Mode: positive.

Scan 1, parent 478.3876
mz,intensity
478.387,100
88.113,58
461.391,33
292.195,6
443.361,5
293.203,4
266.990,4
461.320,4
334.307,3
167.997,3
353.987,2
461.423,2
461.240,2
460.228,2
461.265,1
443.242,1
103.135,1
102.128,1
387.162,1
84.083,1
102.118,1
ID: Ion formula probably C29H52NO4+. A better scan would help confirm this. Estimated probability 0.70. RT 2.7 min.
Annotated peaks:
- 478.387: C29H52NO4+ precursor
- 88.113: C5H14N+

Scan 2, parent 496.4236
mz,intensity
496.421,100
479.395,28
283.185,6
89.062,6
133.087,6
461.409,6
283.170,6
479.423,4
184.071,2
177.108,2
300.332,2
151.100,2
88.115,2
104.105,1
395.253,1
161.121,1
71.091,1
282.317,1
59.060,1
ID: Composition C26H58NO7+; not identified further. A better scan would help confirm this. Estimated probability 0.91. RT 2.6 min.
Annotated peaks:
- 496.421: C26H58NO7+ precursor
- 479.395: C26H55O7+ loss of NH3

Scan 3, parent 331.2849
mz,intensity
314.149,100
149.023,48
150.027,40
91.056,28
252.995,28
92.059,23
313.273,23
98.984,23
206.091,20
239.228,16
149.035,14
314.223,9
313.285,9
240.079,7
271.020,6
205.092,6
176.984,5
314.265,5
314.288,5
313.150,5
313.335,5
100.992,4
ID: Likely formula C19H38O4 ([M+H]+, ion C19H39O4+). RT 2.7 min.

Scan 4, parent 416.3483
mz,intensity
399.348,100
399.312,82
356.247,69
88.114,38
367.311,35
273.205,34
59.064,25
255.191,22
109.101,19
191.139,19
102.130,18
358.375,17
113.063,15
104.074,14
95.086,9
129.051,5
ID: Fragments with one fitting formula: 109.101 C8H13+, 95.086 C7H11+. No confident formula. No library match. RT 2.6 min.

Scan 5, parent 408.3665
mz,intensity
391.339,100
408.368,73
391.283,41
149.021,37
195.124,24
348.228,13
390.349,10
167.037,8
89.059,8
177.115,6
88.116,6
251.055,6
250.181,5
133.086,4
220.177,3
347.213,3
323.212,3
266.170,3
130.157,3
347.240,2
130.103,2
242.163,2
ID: Likely formula C22H46O5 ([M+NH4]+, ion C22H50NO5+). Class: Organooxygen compounds. A better scan would help confirm this. Estimated probability 0.88. RT 2.7 min.
Annotated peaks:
- 408.368: C22H50NO5+ precursor
- 391.339: C22H47O5+ loss of NH3
- 195.124: C8H19O5+
Structure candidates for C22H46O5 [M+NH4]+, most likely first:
- 2-[2-[2-(2-tetradecoxyethoxy)ethoxy]ethoxy]ethanol, CCCCCCCCCCCCCCOCCOCCOCCOCCO 0.41
- something else 0.59

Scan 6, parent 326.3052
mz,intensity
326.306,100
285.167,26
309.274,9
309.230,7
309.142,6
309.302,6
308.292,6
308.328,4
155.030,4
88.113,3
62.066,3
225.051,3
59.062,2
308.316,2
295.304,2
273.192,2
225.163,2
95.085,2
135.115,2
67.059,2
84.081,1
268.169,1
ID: Composition C20H40NO2+; not identified further. RT 2.6 min.

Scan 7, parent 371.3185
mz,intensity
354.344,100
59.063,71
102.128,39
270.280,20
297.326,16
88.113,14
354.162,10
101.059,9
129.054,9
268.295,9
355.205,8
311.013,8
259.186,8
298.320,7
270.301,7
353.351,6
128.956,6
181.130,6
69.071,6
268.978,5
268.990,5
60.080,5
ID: Ion formula probably C22H43O4+. A better scan would help confirm this. RT 2.7 min.

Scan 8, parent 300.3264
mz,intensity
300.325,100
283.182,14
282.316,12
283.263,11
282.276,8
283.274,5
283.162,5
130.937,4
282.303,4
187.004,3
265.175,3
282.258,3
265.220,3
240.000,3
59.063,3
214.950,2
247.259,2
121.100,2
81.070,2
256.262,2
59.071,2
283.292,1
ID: Ion formula probably C19H42NO+. RT 2.7 min.

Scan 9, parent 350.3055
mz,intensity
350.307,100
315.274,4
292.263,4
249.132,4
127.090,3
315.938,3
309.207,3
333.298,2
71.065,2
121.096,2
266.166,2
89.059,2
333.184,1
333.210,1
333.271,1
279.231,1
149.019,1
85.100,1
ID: Composition C22H40NO2+; not identified further. RT 2.6 min.

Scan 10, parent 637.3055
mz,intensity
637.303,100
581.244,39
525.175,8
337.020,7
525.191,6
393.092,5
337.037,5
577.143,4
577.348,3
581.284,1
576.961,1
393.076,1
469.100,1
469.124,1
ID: Ion formula probably C33H51O8P2+. Another ion of the same compound would help confirm this. Estimated probability 0.75. RT 2.7 min.
Annotated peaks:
- 637.303: C33H51O8P2+ precursor
- 581.244: C29H43O8P2+ loss of C4H8
- 525.175: C25H35O8P2+
- 337.037: C15H15O5P2+

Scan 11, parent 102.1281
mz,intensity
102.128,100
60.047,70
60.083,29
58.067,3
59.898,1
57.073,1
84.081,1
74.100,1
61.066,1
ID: Ion formula probably C6H16N+. RT 2.7 min.

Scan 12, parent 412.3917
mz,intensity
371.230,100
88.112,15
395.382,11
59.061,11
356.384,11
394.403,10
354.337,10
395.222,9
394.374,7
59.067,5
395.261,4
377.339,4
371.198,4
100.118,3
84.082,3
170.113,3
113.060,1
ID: Fragments with one fitting formula: 88.112 C5H14N+, 59.061 C2H7N2+. No confident formula. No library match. RT 2.6 min.

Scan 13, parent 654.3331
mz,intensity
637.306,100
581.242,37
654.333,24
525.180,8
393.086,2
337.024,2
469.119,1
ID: [M+NH4]+ of C33H50O8P2; best candidate, uncertain: CC(C)(C)c1ccc(OP2(=O)OCC3(CO2)COP(=O)(Oc2ccc(C(C)(C)C)cc2C(C)(C)C)OC3)c(C(C)(C)C)c1. Estimated probability 0.63. RT 2.7 min.
Annotated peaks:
- 654.333: C33H54NO8P2+ precursor
- 637.306: C33H51O8P2+ loss of NH3
- 581.242: C29H43O8P2+ loss of C4H11N
- 525.180: C25H35O8P2+
Structure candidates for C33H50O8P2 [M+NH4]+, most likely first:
- CC(C)(C)c1ccc(OP2(=O)OCC3(CO2)COP(=O)(Oc2ccc(C(C)(C)C)cc2C(C)(C)C)OC3)c(C(C)(C)C)c1 0.63
- something else 0.37

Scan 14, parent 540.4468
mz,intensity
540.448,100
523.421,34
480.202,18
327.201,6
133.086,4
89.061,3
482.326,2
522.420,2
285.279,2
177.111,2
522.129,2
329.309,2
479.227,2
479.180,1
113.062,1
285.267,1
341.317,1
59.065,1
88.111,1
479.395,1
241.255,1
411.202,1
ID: Likely formula C28H58O8 ([M+NH4]+, ion C28H62NO8+). A better scan would help confirm this. Estimated probability 0.81. RT 2.5 min.
Annotated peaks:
- 540.448: C28H62NO8+ precursor
- 523.421: C28H59O8+ loss of NH3
- 327.201: C14H31O8+
- 285.279: C18H37O2+
Structure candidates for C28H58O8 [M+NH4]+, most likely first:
- CCCCCCCCCCCCCCOCCOCCOCCOCCOCCOCCOCCO 0.21
- CCCCCCCCCCCCC(C)OCCOCCOCCOCCOCCOCCOCCO (in silico) 0.05
- something else 0.74

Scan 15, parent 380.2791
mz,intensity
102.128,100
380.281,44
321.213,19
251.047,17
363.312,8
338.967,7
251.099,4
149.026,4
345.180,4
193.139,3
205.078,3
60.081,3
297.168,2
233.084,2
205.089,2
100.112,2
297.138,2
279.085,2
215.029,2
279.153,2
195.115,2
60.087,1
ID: Fragments with one fitting formula: 102.128 C6H16N+. Candidate ion formulas, none certain: C22H38NO4+ (35% of fragment height). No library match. RT 2.5 min.

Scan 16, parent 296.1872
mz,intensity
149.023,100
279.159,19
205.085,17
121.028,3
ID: Tentatively Dibutyl phthalate, CCCCOC(=O)c1ccccc1C(=O)OCCCC or a related isomer (C16H22O4, [M+NH4]+). Class: Benzene and substituted derivatives. Estimated probability 0.53. RT 2.5 min.
Annotated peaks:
- 279.159: C16H23O4+ loss of NH3
- 149.023: C8H5O3+
Structure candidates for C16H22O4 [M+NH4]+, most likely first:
- Dibutyl phthalate, CCCCOC(=O)c1ccccc1C(=O)OCCCC 0.53
- Diisobutyl phthalate, CC(C)COC(=O)c1ccccc1C(=O)OCC(C)C 0.03
- something else 0.44

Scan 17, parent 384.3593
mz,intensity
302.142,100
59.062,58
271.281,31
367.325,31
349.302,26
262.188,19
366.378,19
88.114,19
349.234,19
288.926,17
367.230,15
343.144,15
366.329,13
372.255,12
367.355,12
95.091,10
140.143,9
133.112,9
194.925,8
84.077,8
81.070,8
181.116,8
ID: Fragments with one fitting formula: 140.143 C9H18N+, 81.070 C6H9+. No confident formula. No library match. RT 2.6 min.

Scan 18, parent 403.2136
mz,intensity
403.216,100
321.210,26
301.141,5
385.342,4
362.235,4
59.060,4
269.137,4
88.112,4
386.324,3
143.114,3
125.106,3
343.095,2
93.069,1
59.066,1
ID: Fragments with one fitting formula: 88.112 C5H14N+, 59.060 C2H7N2+. No confident formula. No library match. RT 2.6 min.

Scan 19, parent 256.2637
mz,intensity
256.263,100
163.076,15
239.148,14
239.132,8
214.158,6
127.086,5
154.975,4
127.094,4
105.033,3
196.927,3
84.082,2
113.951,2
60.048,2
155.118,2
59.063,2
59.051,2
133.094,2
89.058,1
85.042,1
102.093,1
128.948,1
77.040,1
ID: Ion formula probably C16H34NO+. RT 2.7 min.

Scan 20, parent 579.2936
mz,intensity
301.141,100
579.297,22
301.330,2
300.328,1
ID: Ion formula probably C32H44NaO8+. Estimated probability 0.69. RT 2.6 min.

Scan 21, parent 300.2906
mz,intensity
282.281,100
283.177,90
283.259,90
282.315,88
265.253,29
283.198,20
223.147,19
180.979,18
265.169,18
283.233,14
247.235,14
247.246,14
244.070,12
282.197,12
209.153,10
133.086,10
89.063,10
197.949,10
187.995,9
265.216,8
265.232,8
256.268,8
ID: Mass differences fit H2O to 282.281, H2O + NH3 to 265.253. No confident formula. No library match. RT 2.5 min.

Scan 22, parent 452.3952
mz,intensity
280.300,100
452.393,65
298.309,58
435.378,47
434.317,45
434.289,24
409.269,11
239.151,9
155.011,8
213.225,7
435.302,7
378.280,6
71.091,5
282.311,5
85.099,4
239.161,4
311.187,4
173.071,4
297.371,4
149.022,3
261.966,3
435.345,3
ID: Ion formula probably C24H54NO6+. A better scan would help confirm this. RT 2.5 min.

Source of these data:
Sample origin: Mus musculus
Material: dorsal root ganglia
Time: 24 weeks of age
Strain: C57BL/6
Treatment: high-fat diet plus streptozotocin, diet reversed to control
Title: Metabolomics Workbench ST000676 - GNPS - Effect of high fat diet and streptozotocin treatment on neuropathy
